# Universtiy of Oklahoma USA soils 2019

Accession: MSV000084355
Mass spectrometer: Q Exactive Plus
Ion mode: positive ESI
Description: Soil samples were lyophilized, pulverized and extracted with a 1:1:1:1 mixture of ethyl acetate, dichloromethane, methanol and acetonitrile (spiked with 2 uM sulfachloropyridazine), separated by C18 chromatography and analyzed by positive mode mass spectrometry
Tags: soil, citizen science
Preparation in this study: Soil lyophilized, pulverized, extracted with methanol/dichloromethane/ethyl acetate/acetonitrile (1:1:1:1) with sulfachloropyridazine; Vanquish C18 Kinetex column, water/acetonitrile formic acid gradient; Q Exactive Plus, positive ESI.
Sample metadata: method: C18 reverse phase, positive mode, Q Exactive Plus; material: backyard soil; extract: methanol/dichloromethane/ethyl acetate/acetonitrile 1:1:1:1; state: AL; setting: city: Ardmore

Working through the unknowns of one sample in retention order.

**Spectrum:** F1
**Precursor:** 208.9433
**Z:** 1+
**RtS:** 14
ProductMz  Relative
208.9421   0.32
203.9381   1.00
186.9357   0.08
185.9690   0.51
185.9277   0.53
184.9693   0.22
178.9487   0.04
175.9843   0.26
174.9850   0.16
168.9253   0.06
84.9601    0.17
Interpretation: Likely inorganic or metal-containing ion.

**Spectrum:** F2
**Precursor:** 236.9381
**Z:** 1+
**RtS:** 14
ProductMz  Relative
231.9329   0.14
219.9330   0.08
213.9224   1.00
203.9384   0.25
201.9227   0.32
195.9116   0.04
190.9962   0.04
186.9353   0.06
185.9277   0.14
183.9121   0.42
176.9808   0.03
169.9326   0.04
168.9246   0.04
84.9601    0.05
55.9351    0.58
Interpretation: Likely inorganic or metal-containing ion.

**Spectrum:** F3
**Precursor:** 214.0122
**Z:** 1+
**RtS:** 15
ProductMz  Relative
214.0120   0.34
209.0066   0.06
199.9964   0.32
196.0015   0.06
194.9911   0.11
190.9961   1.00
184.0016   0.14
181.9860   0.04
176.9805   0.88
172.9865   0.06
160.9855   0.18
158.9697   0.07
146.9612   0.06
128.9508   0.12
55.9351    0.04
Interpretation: Likely inorganic or metal-containing ion.
